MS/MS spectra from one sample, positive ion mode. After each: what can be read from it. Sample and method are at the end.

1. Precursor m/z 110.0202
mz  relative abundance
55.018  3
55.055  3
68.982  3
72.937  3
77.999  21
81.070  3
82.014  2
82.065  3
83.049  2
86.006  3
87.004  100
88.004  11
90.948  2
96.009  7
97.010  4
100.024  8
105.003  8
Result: Reads as magnesium adduct ion (MgC2H4N3O+). Estimated probability 0.91. RT = 1.3 min

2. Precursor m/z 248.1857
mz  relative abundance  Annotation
85.065  75  C5H9O+
107.086  14  C8H11+
109.065  14  C7H9O+
113.071  33
119.049  11  C8H7O+
120.081  24
121.076  40
121.101  14  C9H13+
123.044  20  C7H7O2+
125.096  13  C8H13O+
149.096  18  C10H13O+ (loss of C2H13NO3)
158.096  22
165.055  15
167.107  100  C10H15O2+ (loss of C2H11NO2)
168.110  16
172.076  15
185.118  34  C10H17O3+ (loss of C2H9NO)
202.087  96
203.090  14
214.087  15
231.113  13
232.097  31
Result: Tentative composition C12H26NO4+. Estimated probability 0.81. RT = 1.4 min

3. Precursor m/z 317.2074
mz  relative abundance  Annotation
70.065  11  C4H8N+
72.081  17  C4H10N+
74.060  8  C3H8NO+
82.065  14  C5H8N+
84.081  100  C5H10N+
86.097  33  C5H12N+
87.044  45  C4H7O2+
98.097  18  C6H12N+
116.071  13  C5H10NO2+
127.039  8  C6H7O3+
128.071  66  C6H10NO2+
130.087  55  C6H12NO2+
142.086  17  C7H12NO2+
173.129  16  C8H17N2O2+
175.097  9  C8H15O4+
186.077  7  C8H12NO4+
187.123  9  C12H15N2+
199.181  9  C11H23N2O+
201.124  9  C9H17N2O3+
203.103  31  C8H15N2O4+
219.134  9  C9H19N2O4+ (loss of C6H10O)
317.207  33  C15H29N2O5+ precursor
Result: Likely formula C15H28N2O5 ([M+H]+, ion C15H29N2O5+). Estimated probability 0.86. RT = 1.4 min

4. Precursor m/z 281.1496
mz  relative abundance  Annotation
55.055  12  C4H7+
70.065  20  C4H8N+
72.081  100  C4H10N+
73.029  14  C3H5O2+
73.084  10
84.081  10  C5H10N+
86.097  19  C5H12N+
87.044  36  C4H7O2+
89.060  38
111.081  11  C7H11O+
120.081  14  C8H10N+
133.086  13
134.097  11  C9H12N+
136.076  10  C8H10NO+
166.086  11  C9H12NO2+
182.081  17  C9H12NO3+ (loss of C5H9NO)
219.065  15
236.092  10  C12H14NO4+ (loss of C2H7N)
246.076  13
263.139  16  C14H19N2O3+ (loss of H2O)
264.123  10  C14H18NO4+ (loss of NH3)
281.149  66  C14H21N2O4+ precursor
Result: Likely Val-Tyr, CC(C)C(N)C(=O)NC(Cc1ccc(O)cc1)C(=O)O or a close isomer (C14H20N2O4, [M+H]+). Estimated probability 0.73. RT = 1.4 min.
Possible structures for C14H20N2O4 [M+H]+ (probability): Val-Tyr, CC(C)C(N)C(=O)NC(Cc1ccc(O)cc1)C(=O)O, p=35% | none of these, p=65%

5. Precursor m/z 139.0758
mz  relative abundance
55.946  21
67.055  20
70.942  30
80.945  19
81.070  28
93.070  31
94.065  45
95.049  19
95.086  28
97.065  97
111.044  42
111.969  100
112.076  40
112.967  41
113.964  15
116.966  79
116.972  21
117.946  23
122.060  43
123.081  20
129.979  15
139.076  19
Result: Tentative composition C8H11O2+. May be an in-source fragment. Much of the strong signal is not assigned to this ion. RT = 1.4 min

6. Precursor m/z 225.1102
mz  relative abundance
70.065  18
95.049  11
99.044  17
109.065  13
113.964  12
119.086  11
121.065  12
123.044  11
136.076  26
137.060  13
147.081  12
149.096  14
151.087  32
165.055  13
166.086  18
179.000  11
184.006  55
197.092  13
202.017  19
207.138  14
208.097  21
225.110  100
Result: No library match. No formula scored well. Small ions: 151.087 C8H11N2O+, 99.044 C5H7O2+, 95.049 C6H7O+, 70.065 C4H8N+. RT = 1.3 min

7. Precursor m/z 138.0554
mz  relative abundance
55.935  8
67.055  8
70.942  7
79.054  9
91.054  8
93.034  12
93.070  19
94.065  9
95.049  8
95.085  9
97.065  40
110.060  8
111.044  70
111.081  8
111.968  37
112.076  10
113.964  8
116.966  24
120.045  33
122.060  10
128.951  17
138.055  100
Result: Tentative composition C7H8NO2+. RT = 1.4 min

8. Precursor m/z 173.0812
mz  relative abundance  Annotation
67.055  10  C5H7+
81.070  55  C6H9+ (loss of C2H4O4)
85.065  8  C5H9O+ (loss of C3H4O3)
93.070  9  C7H9+ (loss of CH4O4)
95.049  21  C6H7O+ (loss of C2H6O3)
95.086  9  C7H11+ (loss of CH2O4)
97.065  30  C6H9O+ (loss of C2H4O3)
98.984  8
99.044  8  C5H7O2+ (loss of C3H6O2)
109.065  75  C7H9O+ (loss of CH2O2 + H2O)
111.044  28  C6H7O2+ (loss of C2H6O2)
127.076  28  C7H11O2+ (loss of CH2O2)
130.967  9
137.060  100  C8H9O2+ (loss of 2 H2O)
138.063  10
139.076  11
146.060  11
148.977  8
149.941  7
155.070  20  C8H11O3+ (loss of H2O)
155.107  21
173.081  10  C8H13O4+ precursor
Result: Likely formula C8H12O4 ([M+H]+, ion C8H13O4+). Estimated probability 0.81. RT = 1.4 min

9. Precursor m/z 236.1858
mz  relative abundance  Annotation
55.935  7
73.029  8  C3H5O2+
84.081  11
86.060  8
86.096  8
87.044  100  C4H7O2+
90.977  12
95.086  8  C7H11+
113.964  12
115.964  9
122.060  7
142.050  12
155.107  35  C9H15O2+ (loss of C2H11NO2)
177.055  7
178.087  8
192.066  14
192.102  10
213.923  18
218.082  11
218.117  8
220.097  9
220.133  8
Result: Tentative composition C11H26NO4+. Estimated probability 0.79. RT = 1.4 min

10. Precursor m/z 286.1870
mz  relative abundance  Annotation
59.050  2
70.066  5
81.034  13  C5H5O+
84.081  4
86.097  9
87.044  100  C4H7O2+
88.048  5
116.071  5
131.071  19  C6H11O3+
150.092  9  C9H12NO+
155.082  3
173.093  5
219.123  21  C10H19O5+ (loss of CH9NO2)
220.126  2
237.134  5  C10H21O6+ (loss of CH7NO)
Result: Tentative composition C11H28NO7+. Estimated probability 0.71. RT = 1.3 min.
Possible structures for C11H24O7 [M+NH4]+ (probability): COC(O)COCCOCCOCCOCCO, p=14% | none of these, p=86%

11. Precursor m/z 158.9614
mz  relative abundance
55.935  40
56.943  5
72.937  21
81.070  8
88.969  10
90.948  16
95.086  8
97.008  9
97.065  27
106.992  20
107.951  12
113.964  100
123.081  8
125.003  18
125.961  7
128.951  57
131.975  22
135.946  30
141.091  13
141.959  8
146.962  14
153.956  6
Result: Likely inorganic or metal-containing ion. Estimated probability 0.80. RT = 1.3 min

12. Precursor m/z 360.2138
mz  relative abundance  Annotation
69.070  3
70.065  5  C4H8N+
72.081  3
84.081  5  C5H10N+
86.096  100  C5H12N+
87.100  6
88.039  2
100.076  3
116.071  5  C5H10NO2+
129.873  2
144.081  3
164.107  5  C10H14NO+
181.098  9  C9H13N2O2+
199.181  34  C11H23N2O+
200.128  16  C10H18NO3+
200.185  6
227.175  10  C12H23N2O2+
247.130  9  C10H19N2O5+
275.823  2
307.166  9  C16H23N2O4+ (loss of 2 H2O + NH3)
325.176  4
343.187  4  C16H27N2O6+ (loss of NH3)
Result: Tentatively Leu-Leu-Asp, CC(C)CC(N)C(=O)NC(CC(C)C)C(=O)NC(CC(=O)O)C(=O)O or a related isomer (C16H29N3O6, [M+H]+). Estimated probability 0.51. RT = 1.4 min.
Possible structures for C16H29N3O6 [M+H]+ (probability): Leu-Leu-Asp, CC(C)CC(N)C(=O)NC(CC(C)C)C(=O)NC(CC(=O)O)C(=O)O, p=30% | Leu-Ile-Asp, CCC(C)C(NC(=O)C(N)CC(C)C)C(=O)NC(CC(=O)O)C(=O)O, p=7% | Ile-Leu-Asp, CCC(C)C(N)C(=O)NC(CC(C)C)C(=O)NC(CC(=O)O)C(=O)O, p=5% | Ile-Ile-Asp, CCC(C)C(N)C(=O)NC(C(=O)NC(CC(=O)O)C(=O)O)C(C)CC, p=5% | none of these, p=53%

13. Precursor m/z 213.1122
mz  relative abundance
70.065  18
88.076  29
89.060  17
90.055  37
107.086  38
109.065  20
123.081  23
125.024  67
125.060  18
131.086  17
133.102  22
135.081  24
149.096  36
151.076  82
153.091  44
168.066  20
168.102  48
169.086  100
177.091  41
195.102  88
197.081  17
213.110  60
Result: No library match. No formula scored well. Losses from the precursor: H2O to 195.102, 2 H2O to 177.091, C2H4O2 to 153.091, CH2O2 + H2O to 149.096. Small ions: 168.066 C8H10NO3+, 153.091 C9H13O2+, 151.076 C9H11O2+, 149.096 C10H13O+, 135.081 C9H11O+, 133.102 C10H13+, 125.060 C7H9O2+, 125.024 C6H5O3+, 123.081 C8H11O+, 109.065 C7H9O+, 107.086 C8H11+, 90.055 C3H8NO2+, 89.060 C4H9O2+, 88.076 C4H10NO+, 70.065 C4H8N+. RT = 1.4 min

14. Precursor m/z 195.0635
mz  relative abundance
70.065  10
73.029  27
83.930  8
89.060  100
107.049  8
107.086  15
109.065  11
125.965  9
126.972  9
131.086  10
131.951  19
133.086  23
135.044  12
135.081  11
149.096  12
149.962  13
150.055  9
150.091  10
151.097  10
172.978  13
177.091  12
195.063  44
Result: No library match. No formula scored well. Small ions: 109.065 C7H9O+, 107.086 C8H11+, 107.049 C7H7O+, 89.060 C4H9O2+, 73.029 C3H5O2+. RT = 1.4 min

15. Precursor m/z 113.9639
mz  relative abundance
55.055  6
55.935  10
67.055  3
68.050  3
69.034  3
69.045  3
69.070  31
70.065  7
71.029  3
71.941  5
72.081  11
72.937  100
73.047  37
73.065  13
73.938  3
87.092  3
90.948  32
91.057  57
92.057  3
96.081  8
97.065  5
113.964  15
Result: Reads as iron adduct ion (FeC2H4NO+). Estimated probability 0.97. RT = 1.4 min

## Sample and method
Source: Homo sapiens
Acquired on: Q Exactive
Study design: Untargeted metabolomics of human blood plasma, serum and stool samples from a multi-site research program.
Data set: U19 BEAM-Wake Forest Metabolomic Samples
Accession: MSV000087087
